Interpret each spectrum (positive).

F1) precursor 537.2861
strong (>30%): 537.284 [C33H37N4O3+ (precursor)]
medium (5-30%): 57.071 [C4H9+] 71.086 [C5H11+] 97.102 [C7H13+] 225.073 437.269 [C29H33N4+] 509.292 [C32H37N4O2+ loss of CO]
weak (<5%): 53.920 58.934 59.983 70.973 95.086 [C7H11+] 232.888 279.074 281.160 [C13H21N4O3+] 340.015 418.448 422.249 [C30H32NO+]
Interpretation: Ion formula probably C33H37N4O3+. Likely class: Tetrapyrroles and derivatives. This scan alone may not settle the call. Confidence 0.70. Retention time: 6.4 min.
Chance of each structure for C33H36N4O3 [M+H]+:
  C=Cc1c(C)c2[nH]c1=CC1=NC(=Cc3[nH]c4c(c3C)C(=O)OC(=O)C4C3N=C(C=2)C(C)C3CCC)C(CC)=C1C 0.09
  C=Cc1c(C)c2cc3nc(c(C)c4nc(cc5[nH]c(cc1[nH]2)c(C)c5CC)C(C)=C4)C(CCC(=O)OC=O)C3C 0.06
  C=Cc1c2[nH]c(c1C)C=C1NC(=C3CC(=O)OC(=O)c4c3[nH]c(c4C)C=c3[nH]c(c(C)c3CC)=C2)C(CC)C1C 0.03
  not listed 0.82

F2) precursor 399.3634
strong (>30%): 57.070 [C4H9+] 69.070 [C5H9+] 71.086 [C5H11+] 81.070 [C6H9+] 95.086 [C7H11+] 97.065 [C6H9O+] 109.101 [C8H13+] 125.060 143.070 159.117 [C12H15+] 381.352 [C28H45+ loss of H2O] 399.364 [C28H47O+ (precursor)]
medium (5-30%): 55.055 [C4H7+] 67.055 [C5H7+] 83.086 [C6H11+] 85.101 [C6H13+] 93.070 [C7H9+] 97.101 [C7H13+] 105.070 [C8H9+] 107.086 [C8H11+] 111.117 [C8H15+] 115.075 121.101 [C9H13+] 123.117 [C9H15+] 133.101 [C10H13+] 135.117 [C10H15+] 137.133 [C10H17+] 145.101 [C11H13+] 147.117 [C11H15+] 161.133 [C12H17+] 173.133 [C13H17+] 177.128 [C12H17O+] 187.149 [C14H19+] 201.164 [C15H21+] 213.164 [C16H21+] 239.237 [C16H31O+]
Interpretation: Ion formula C28H47O+; adduct and structure open. Confidence 1.00. Retention time: 6.7 min.

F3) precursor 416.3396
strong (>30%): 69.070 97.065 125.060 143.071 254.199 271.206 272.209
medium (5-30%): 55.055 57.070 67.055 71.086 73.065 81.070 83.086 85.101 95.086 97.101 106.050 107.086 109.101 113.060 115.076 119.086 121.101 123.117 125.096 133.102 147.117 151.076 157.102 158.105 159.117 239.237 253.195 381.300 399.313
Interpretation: Low-mass fragments fit 159.117 C12H15+, 157.102 C12H13+, 151.076 C9H11O2+, 147.117 C11H15+, 143.071 C7H11O3+, 133.102 C10H13+, 125.096 C8H13O+, 125.060 C7H9O2+, 123.117 C9H15+, 121.101 C9H13+, 119.086 C9H11+, 115.076 C6H11O2+, 113.060 C6H9O2+, 109.101 C8H13+, 107.086 C8H11+, 106.050 C3H8NO3+, 97.101 C7H13+, 97.065 C6H9O+, 95.086 C7H11+, 85.101 C6H13+, 83.086 C6H11+, 81.070 C6H9+, 73.065 C4H9O+, 71.086 C5H11+, 69.070 C5H9+, 67.055 C5H7+, 57.070 C4H9+. Retention time: 6.8 min.

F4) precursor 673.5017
strong (>30%): 335.221 [C18H32NaO4+] 673.501 [C39H70NaO7+ (precursor)]
medium (5-30%): 59.050 [C3H7O+] 91.902 97.101 [C7H13+] 221.016 230.142 339.289 [C21H39O3+] 391.246 [C21H36NaO5+] 417.226 [C22H34NaO6+] 496.099
Interpretation: Ion formula probably C39H70NaO7+. Retention time: 7.6 min.

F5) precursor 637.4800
strong (>30%): 637.481 [C39H66NaO5+ (precursor)]
medium (5-30%): 57.034 [C3H5O+] 59.050 [C3H7O+] 95.086 [C7H11+] 301.214 [C18H30NaO2+] 337.273 [C21H37O3+] 359.257 [C21H36NaO3+]
weak (<5%): 58.041 58.908 67.055 [C5H7+] 69.070 [C5H9+] 79.054 [C6H7+] 81.070 [C6H9+] 83.086 [C6H11+] 87.044 [C4H7O2+] 93.070 [C7H9+] 97.101 [C7H13+] 99.081 [C6H11O+] 107.085 [C8H11+] 108.086 109.101 [C8H13+] 115.075 [C6H11O2+] 117.091 [C6H13O2+] 121.101 [C9H13+] 129.054 [C6H9O3+] 133.102 [C10H13+] 157.122 [C9H17O2+] 175.133 [C9H19O3+] 233.175 [C12H25O4+] 299.828 335.256 [C19H36NaO3+] 357.242 [C23H33O3+] 357.280 [C24H37O2+]
Interpretation: Ion formula probably C39H66NaO5+. Retention time: 8.1 min.

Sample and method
Sample origin: Homo sapiens
Instrument: Q Exactive
Method: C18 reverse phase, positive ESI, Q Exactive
Extract: ethanol-water (9:1)
Treatment: bacteriophage therapy with antibiotics
Time: day 2
Clinical group: Staphylococcus aureus device infection
Material: feces swab
Project: Bacteriophage
Tags: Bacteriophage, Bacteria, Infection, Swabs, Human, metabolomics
